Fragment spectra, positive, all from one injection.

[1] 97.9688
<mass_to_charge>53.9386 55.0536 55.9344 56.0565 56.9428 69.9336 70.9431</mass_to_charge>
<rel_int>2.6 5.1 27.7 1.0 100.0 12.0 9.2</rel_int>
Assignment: Likely inorganic or metal-containing ion.

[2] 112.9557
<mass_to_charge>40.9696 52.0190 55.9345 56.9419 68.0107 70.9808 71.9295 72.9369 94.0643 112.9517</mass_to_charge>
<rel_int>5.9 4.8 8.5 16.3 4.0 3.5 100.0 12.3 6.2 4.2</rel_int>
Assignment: Likely inorganic or metal-containing ion.

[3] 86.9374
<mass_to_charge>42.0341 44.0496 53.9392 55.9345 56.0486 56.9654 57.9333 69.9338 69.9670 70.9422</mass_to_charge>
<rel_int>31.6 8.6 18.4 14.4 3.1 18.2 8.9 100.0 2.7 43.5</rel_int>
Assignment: No confident formula. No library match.

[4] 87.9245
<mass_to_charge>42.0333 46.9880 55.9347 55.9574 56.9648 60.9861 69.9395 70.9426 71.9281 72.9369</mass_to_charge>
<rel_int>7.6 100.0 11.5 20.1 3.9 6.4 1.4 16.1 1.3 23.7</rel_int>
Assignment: Likely inorganic or metal-containing ion.

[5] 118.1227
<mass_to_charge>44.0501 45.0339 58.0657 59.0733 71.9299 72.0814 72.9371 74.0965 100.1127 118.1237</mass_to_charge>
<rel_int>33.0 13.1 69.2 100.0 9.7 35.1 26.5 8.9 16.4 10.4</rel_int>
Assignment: [M+H]+ of C6H15NO, probably N,N-Diethylethanolamine, CCN(CC)CCO. Class: Organonitrogen compounds.
Peak formulas, by exact mass: 118.1237 C6H16NO+ (precursor) | 100.1127 C6H14N+ loss of H2O | 74.0965 C4H12N+ loss of C2H4O | 72.0814 C4H10N+ loss of C2H6O | 58.0657 C3H8N+ loss of C3H8O | 45.0339 C2H5O+ loss of C4H11N | 44.0501 C2H6N+ loss of C4H10O
Structure candidates for C6H15NO [M+H]+, most likely first: N,N-Diethylethanolamine, CCN(CC)CCO (0.83) | other (0.17)

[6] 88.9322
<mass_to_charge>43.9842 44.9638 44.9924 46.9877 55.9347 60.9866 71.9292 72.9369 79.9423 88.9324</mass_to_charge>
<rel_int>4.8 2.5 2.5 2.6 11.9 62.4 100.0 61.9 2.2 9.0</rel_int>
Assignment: Likely inorganic or metal-containing ion.

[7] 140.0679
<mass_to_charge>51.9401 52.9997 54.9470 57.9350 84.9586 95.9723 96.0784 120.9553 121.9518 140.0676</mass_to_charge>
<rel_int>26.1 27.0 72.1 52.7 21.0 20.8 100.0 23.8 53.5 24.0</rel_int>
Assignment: Best ion formula, uncertain: C5H11NNaO2+. This spectrum alone may not be enough to confirm it. Some main peaks are unassigned, so the spectrum may be mixed.

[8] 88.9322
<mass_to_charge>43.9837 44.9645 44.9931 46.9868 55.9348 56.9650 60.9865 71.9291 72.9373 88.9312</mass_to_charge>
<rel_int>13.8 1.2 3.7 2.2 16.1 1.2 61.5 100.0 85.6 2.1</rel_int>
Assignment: Likely inorganic or metal-containing ion.

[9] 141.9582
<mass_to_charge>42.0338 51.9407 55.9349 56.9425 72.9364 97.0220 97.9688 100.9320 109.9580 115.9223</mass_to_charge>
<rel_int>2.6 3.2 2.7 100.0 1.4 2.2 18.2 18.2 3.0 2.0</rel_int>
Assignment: Likely inorganic or metal-containing ion.

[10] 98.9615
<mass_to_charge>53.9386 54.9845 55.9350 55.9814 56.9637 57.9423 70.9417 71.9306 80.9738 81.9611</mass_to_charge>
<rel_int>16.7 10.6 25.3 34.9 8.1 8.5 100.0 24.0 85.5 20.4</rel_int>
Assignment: Likely inorganic or metal-containing ion.

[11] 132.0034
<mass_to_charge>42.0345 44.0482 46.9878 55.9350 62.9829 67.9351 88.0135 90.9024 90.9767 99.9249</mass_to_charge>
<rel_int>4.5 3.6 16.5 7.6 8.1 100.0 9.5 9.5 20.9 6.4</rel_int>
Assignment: Likely inorganic or metal-containing ion.

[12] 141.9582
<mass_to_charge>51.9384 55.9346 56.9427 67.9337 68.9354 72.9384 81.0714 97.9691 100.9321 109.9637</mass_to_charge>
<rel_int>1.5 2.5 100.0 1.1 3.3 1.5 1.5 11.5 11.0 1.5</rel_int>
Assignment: Likely inorganic or metal-containing ion.

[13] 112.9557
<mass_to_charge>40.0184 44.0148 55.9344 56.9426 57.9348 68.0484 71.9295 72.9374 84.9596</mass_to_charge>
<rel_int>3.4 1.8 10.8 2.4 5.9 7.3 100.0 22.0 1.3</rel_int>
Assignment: Likely inorganic or metal-containing ion.

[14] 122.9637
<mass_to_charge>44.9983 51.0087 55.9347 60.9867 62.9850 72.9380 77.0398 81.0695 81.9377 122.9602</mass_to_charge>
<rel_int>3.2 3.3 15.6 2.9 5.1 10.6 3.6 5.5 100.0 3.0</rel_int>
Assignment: Likely inorganic or metal-containing ion.

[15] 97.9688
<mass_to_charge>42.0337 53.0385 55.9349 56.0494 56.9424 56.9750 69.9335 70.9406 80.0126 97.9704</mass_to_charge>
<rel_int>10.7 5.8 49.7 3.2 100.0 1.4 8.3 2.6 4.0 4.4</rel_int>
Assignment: Likely inorganic or metal-containing ion.

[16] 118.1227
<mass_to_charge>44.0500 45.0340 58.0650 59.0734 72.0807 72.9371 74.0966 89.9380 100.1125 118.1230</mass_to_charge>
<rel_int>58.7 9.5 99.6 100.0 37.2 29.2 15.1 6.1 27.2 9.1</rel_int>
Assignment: [M+H]+ of C6H15NO, probably N,N-Diethylethanolamine, CCN(CC)CCO. Class: Organonitrogen compounds.
Peak formulas, by exact mass: 118.1230 C6H16NO+ (precursor) | 100.1125 C6H14N+ loss of H2O | 74.0966 C4H12N+ loss of C2H4O | 72.0807 C4H10N+ loss of C2H6O | 58.0650 C3H8N+ loss of C3H8O | 45.0340 C2H5O+ loss of C4H11N | 44.0500 C2H6N+ loss of C4H10O
Structure candidates for C6H15NO [M+H]+, most likely first: N,N-Diethylethanolamine, CCN(CC)CCO (0.79) | other (0.21)

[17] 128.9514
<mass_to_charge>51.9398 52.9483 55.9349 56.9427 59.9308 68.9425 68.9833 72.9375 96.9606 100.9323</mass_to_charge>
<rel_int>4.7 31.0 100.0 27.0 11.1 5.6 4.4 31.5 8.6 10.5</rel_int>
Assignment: Likely inorganic or metal-containing ion.

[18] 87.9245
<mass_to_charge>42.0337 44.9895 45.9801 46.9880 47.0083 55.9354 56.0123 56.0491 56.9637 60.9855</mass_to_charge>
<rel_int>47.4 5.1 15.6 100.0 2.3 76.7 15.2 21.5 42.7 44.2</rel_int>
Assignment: No confident formula. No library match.

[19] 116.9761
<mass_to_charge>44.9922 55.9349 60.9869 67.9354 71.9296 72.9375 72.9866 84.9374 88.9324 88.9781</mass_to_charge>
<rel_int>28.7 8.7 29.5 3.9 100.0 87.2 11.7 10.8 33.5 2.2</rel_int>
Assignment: Likely inorganic or metal-containing ion.

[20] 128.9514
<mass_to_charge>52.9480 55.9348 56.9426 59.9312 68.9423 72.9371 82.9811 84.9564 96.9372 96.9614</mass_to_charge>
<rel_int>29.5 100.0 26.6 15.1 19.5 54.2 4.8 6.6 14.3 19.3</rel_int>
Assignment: Likely inorganic or metal-containing ion.

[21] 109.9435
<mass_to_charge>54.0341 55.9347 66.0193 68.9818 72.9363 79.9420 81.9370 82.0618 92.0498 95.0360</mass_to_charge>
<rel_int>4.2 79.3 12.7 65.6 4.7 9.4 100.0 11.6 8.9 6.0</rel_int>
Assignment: Likely inorganic or metal-containing ion.

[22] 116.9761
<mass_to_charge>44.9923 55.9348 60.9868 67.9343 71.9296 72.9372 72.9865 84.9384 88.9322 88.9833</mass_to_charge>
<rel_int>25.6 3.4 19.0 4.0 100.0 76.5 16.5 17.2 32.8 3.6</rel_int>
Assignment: Likely inorganic or metal-containing ion.

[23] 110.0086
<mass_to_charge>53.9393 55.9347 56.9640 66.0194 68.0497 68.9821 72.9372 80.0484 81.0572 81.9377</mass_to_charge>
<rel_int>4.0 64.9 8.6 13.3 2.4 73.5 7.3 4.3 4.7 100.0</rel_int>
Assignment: Likely inorganic or metal-containing ion.

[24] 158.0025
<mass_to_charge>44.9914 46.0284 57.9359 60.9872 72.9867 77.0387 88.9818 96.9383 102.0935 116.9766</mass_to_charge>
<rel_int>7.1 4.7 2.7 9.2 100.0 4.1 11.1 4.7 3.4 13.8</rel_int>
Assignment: Likely inorganic or metal-containing ion.

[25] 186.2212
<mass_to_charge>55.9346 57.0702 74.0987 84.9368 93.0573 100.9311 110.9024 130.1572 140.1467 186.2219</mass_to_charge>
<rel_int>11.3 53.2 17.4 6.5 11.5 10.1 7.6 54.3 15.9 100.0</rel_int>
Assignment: Best ion formula, uncertain: C12H28N+. This spectrum alone may not be enough to confirm it.

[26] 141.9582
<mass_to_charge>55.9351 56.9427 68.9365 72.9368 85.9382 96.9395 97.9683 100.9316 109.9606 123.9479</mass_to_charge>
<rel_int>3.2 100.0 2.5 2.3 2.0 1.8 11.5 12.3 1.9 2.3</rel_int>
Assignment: Likely inorganic or metal-containing ion.

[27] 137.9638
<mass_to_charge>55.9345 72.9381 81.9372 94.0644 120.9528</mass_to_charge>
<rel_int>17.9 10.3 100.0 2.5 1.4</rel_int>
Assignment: Likely inorganic or metal-containing ion.

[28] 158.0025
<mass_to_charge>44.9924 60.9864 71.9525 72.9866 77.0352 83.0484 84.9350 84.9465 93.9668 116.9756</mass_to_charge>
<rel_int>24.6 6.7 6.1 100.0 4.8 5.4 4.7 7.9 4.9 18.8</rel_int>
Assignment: Likely inorganic or metal-containing ion.

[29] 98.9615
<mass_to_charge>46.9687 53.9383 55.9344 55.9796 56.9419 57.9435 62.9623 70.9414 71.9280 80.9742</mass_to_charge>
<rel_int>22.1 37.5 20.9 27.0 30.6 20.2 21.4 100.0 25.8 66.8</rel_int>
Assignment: Likely inorganic or metal-containing ion.

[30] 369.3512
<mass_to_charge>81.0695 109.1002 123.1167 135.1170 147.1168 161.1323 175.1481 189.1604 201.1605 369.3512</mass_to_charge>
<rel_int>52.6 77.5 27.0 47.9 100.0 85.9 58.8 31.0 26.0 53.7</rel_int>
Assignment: [M+H-2H2O]+ of C27H48O2; a weak lead is 5beta-cholestane-3alpha,7alpha-diol, CC(C)CCCC(C)C1CCC2C3C(O)CC4CC(O)CCC4(C)C3CCC12C or something close to it. Class: Steroids and steroid derivatives.
Peak formulas, by exact mass: 369.3512 C27H45+ (precursor) | 175.1481 C13H19+ loss of C14H26 | 161.1323 C12H17+ | 147.1168 C11H15+ | 135.1170 C10H15+ | 123.1167 C9H15+ | 109.1002 C8H13+ | 81.0695 C6H9+
Structure candidates for C27H48O2 [M+H-2H2O]+, most likely first: 5-beta-cholestan-3-beta,6-beta-diol, CC(C)CCCC(C)C1CCC2C3CC(O)C4CC(O)CCC4(C)C3CCC12C (0.13) | CC(C)CCCC(C)C1CCC2C3CCC4CC(O)CC(O)C4(C)C3CCC12C (0.06) | 5beta-cholestane-3alpha,7alpha-diol, CC(C)CCCC(C)C1CCC2C3C(O)CC4CC(O)CCC4(C)C3CCC12C (0.05) | 5alpha-Hydroxycholesterol, CC(C)CCCC(C)C1CCC2C3CCC4(O)CC(O)CCC4(C)C3CCC12C (0.05) | other (0.71)

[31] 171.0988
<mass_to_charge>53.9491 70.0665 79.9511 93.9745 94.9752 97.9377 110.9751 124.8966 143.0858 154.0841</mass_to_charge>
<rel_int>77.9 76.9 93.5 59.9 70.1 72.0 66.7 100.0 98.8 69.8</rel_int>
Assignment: No confident formula. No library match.

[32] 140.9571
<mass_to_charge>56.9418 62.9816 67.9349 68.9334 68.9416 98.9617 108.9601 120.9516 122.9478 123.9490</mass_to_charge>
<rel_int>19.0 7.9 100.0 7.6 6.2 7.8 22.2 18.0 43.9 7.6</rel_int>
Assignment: Likely inorganic or metal-containing ion.

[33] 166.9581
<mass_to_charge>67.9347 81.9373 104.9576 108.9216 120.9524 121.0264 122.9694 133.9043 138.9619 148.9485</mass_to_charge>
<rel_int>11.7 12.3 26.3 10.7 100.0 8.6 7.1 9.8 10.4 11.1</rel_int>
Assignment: Likely inorganic or metal-containing ion.

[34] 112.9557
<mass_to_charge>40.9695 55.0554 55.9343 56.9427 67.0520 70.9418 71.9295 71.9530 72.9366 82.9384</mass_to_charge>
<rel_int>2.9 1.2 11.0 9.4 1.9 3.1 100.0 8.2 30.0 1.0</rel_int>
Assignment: Likely inorganic or metal-containing ion.

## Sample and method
Sample origin: Homo sapiens
Instrument: 6545 Q-TOF LC/MS
Title: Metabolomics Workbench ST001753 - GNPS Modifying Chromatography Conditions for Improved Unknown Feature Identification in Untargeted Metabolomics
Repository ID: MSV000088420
